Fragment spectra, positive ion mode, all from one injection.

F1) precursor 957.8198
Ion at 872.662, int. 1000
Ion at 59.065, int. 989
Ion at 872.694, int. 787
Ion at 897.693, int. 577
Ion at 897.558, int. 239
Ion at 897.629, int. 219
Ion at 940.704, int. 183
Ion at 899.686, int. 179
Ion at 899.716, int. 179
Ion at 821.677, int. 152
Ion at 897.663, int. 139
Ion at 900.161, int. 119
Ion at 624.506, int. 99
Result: Best ion formula, uncertain: C59H109N2O7+. Another ion of the same compound would help confirm this. RT = 579 s

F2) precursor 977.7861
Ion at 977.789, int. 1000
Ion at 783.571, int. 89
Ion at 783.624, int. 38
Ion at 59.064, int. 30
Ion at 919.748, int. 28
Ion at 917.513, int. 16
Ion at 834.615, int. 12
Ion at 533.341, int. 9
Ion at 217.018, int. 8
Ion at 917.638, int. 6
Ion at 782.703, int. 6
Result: Best ion formula, uncertain: C61H105N2O7+. Another ion of the same compound would help confirm this. RT = 549 s

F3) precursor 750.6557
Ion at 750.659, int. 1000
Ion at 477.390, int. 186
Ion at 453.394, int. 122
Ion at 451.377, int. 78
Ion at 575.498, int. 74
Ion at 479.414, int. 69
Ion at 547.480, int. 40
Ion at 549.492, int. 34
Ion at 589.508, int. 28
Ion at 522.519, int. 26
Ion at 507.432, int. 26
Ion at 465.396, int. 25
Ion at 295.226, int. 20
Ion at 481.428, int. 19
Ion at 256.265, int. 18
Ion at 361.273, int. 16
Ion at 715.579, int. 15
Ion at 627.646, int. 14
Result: Composition C46H88NO6+; not identified further. RT = 565 s

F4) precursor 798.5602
Ion at 184.073, int. 1000 C5H15NO4P+
Ion at 740.562, int. 288 C42H79NO7P+ loss of C2H2O2
Ion at 794.539, int. 133
Ion at 739.484, int. 128
Ion at 186.080, int. 64
Ion at 615.502, int. 58
Ion at 794.574, int. 33
Ion at 185.077, int. 32
Result: Likely formula C44H80NO9P ([M+H]+, ion C44H81NO9P+). Likely class: Glycerophospholipids. Estimated probability 0.81. RT = 360 s

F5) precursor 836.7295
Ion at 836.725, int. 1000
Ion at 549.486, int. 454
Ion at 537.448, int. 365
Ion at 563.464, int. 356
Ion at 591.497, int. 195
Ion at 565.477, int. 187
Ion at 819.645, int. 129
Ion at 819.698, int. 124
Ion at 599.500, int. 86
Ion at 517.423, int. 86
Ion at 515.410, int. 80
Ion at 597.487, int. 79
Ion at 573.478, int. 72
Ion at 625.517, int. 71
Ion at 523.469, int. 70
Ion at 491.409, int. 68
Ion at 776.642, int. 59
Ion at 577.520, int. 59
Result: Composition C51H98NO7+; not identified further. This scan alone may not settle the call. RT = 554 s

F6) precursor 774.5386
Ion at 184.074, int. 1000
Ion at 774.537, int. 390 precursor
Ion at 185.077, int. 129
Ion at 731.499, int. 75 C41H73NaO7P+ loss of C2H5N
Ion at 756.645, int. 47
Ion at 496.340, int. 32
Result: Best ion formula, uncertain: C43H78NNaO7P+. Likely class: Glycerophospholipids. This scan alone may not settle the call. Estimated probability 0.76. RT = 440 s

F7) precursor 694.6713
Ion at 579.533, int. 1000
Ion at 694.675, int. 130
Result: Likely inorganic or metal-containing ion. Estimated probability 0.80. RT = 501 s

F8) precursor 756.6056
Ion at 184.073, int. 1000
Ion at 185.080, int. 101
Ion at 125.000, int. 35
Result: Tentatively the lipid SM 38:3;O2 (C43H83N2O6P, [M+H]+). What was isolated is the M+1 isotope of that ion. Estimated probability 0.57. RT = 370 s

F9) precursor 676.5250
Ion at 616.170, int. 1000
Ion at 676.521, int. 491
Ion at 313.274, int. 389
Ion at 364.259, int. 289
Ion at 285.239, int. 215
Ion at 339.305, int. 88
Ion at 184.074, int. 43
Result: Composition C37H75NO7P+; not identified further. RT = 424 s

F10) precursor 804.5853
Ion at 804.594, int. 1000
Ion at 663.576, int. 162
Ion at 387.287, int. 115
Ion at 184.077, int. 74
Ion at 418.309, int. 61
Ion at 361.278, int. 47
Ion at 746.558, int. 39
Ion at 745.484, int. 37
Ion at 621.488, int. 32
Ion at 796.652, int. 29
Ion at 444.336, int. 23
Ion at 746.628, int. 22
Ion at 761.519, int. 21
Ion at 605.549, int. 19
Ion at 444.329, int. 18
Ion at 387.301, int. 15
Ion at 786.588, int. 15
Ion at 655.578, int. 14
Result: Best ion formula, uncertain: C47H83NO7P+. RT = 443 s

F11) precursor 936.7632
Ion at 901.726, int. 1000 C59H97O6+ loss of H2O + NH3
Ion at 575.501, int. 874 C37H67O4+
Ion at 639.501, int. 295 C41H67O5+
Ion at 591.498, int. 282 C37H67O5+
Ion at 919.740, int. 217 C59H99O7+ loss of NH3
Ion at 615.499, int. 165 C39H67O5+
Ion at 625.520, int. 149 C41H69O4+
Ion at 589.478, int. 144
Ion at 637.480, int. 138 C41H65O5+
Ion at 601.509, int. 111 C38H67NO4+•
Ion at 933.778, int. 102
Ion at 617.514, int. 94 C39H69O5+
Ion at 645.494, int. 85
Ion at 621.483, int. 77
Ion at 597.484, int. 70
Ion at 267.212, int. 54 C20H27+
Ion at 623.496, int. 47
Ion at 599.506, int. 47 C39H67O4+
Result: Best ion formula, uncertain: C59H102NO7+. RT = 547 s

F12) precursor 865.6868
Ion at 671.613, int. 1000 C46H80NaO+
Ion at 670.608, int. 144
Ion at 217.018, int. 70
Result: Best ion formula, uncertain: C53H94NaO7+. RT = 514 s

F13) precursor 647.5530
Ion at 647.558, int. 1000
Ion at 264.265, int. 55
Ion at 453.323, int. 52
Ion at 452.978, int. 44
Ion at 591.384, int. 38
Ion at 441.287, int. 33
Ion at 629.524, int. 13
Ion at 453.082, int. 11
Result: Best ion formula, uncertain: C39H76NaO5+. Another ion of the same compound would help confirm this. RT = 533 s

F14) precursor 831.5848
Ion at 831.584, int. 1000 precursor
Ion at 184.074, int. 148 C5H15NO4P+
Ion at 773.621, int. 63
Ion at 772.550, int. 57 C42H79NO9P+ loss of C2H5NO
Ion at 528.337, int. 33
Ion at 629.548, int. 31
Ion at 506.361, int. 20 C26H53NO6P+
Ion at 185.080, int. 15
Ion at 690.289, int. 12
Ion at 678.465, int. 12
Ion at 506.350, int. 11 C29H48NO6+
Ion at 124.997, int. 8 C4HN2O3+
Ion at 579.522, int. 7 C32H72N2O4P+
Result: Probably PC 36:4;O2, C44H80NO10P, as [M+NH4]+. This scan alone may not settle the call. Estimated probability 0.75. RT = 425 s

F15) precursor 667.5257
Ion at 667.527, int. 1000 precursor
Ion at 339.291, int. 187 C21H39O3+
Ion at 311.238, int. 166 C22H31O+
Ion at 385.278, int. 67
Ion at 173.130, int. 30
Ion at 293.224, int. 29
Ion at 649.510, int. 29
Ion at 161.131, int. 29
Ion at 283.205, int. 19 C20H27O+
Ion at 339.314, int. 16
Ion at 159.119, int. 14
Ion at 213.164, int. 8 C16H21+
Ion at 171.116, int. 7
Result: Best ion formula, uncertain: C41H72NaO5+. The call may need more than this one scan. Estimated probability 0.78. RT = 452 s

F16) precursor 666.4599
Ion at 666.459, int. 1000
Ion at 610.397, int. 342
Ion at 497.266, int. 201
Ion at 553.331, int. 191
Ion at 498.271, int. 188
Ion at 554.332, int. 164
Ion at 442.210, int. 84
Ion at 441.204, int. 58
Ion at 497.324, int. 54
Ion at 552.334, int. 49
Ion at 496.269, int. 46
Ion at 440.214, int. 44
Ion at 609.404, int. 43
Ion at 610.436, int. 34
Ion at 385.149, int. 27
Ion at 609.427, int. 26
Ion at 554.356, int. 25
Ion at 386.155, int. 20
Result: Mass differences fit C4H8 to 610.397. Ranked ion formulas (unconfirmed): C34H68NO9S+ 0.18. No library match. RT = 457 s

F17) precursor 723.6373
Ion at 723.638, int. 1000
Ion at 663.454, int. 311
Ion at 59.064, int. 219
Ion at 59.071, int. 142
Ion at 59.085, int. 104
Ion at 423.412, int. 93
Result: Best ion formula, uncertain: C47H83N2O3+. Another ion of the same compound would help confirm this. RT = 558 s

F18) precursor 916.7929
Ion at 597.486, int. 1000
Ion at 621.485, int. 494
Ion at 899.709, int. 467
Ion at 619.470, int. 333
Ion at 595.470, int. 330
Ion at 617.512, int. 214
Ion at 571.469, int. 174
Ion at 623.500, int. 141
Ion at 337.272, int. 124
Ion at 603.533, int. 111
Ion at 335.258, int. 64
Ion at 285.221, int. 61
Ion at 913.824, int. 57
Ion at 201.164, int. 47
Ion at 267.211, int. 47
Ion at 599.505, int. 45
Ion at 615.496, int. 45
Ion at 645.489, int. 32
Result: Composition C57H106NO7+; not identified further. RT = 577 s

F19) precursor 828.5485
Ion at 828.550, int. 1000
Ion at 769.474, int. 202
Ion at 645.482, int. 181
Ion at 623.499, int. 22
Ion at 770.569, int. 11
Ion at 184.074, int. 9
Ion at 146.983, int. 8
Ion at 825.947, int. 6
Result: Composition C46H80NNaO8P+; not identified further. Likely class: Glycerophospholipids. Estimated probability 0.92. RT = 361 s

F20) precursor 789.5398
Ion at 789.543, int. 1000 precursor
Ion at 478.323, int. 108 C28H47O4P+•
Ion at 184.074, int. 100 C5H15NO4P+
Ion at 526.330, int. 57 C28H49NO6P+
Ion at 526.358, int. 57
Ion at 502.328, int. 51 C26H49NO6P+
Ion at 478.341, int. 41
Ion at 186.077, int. 26
Ion at 772.514, int. 21 C41H75NO10P+ loss of NH3
Ion at 664.253, int. 19
Ion at 661.399, int. 19 C33H60NO10P+•
Ion at 521.346, int. 17
Ion at 502.347, int. 17
Ion at 124.999, int. 8
Result: Best ion formula, uncertain: C41H78N2O10P+. This scan alone may not settle the call. Estimated probability 0.85. RT = 373 s

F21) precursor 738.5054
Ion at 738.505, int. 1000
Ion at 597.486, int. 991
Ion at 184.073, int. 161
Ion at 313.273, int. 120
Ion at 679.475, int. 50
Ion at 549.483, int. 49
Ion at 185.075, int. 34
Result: Composition C41H73NO8P+; not identified further. RT = 360 s

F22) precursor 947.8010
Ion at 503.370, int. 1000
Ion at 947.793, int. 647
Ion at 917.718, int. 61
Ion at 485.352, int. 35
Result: Best ion formula, uncertain: C57H107N2O8+. Another ion of the same compound would help confirm this. Estimated probability 0.75. RT = 532 s

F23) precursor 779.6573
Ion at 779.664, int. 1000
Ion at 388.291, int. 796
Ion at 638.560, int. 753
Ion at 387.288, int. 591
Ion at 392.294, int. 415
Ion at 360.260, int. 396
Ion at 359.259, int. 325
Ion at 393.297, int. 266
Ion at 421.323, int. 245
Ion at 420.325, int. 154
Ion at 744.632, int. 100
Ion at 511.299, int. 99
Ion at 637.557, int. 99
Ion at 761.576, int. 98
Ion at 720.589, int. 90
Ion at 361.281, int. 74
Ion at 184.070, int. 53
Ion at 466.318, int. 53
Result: Mass differences fit C3H9N to 720.589. No formula scored well. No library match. RT = 450 s

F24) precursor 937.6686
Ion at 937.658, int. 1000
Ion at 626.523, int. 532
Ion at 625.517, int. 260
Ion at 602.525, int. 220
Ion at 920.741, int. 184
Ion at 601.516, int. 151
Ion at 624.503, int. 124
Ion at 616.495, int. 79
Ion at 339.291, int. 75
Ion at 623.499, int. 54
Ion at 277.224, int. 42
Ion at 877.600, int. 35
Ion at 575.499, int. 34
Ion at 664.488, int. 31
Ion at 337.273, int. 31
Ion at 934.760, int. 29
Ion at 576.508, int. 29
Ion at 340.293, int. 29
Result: Best ion formula, uncertain: C59H94KO6+. Another ion of the same compound would help confirm this. RT = 581 s

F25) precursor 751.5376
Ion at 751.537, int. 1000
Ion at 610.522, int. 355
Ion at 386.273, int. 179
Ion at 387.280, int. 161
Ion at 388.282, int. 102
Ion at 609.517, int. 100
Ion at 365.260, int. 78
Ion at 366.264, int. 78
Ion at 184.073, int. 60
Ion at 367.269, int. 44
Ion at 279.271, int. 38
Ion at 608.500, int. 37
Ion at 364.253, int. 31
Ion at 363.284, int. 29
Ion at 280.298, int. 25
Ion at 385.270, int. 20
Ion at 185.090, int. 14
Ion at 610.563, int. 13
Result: Mass differences fit C2H8NO4P to 610.522. Ranked ion formulas (unconfirmed): C42H76N2O7P+ 0.10. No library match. RT = 394 s

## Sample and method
Species: Homo sapiens
Study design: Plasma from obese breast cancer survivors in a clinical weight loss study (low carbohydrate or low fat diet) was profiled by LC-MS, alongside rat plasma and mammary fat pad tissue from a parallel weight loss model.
This injection: method: QTOF positive mode; material: plasma
Dataset: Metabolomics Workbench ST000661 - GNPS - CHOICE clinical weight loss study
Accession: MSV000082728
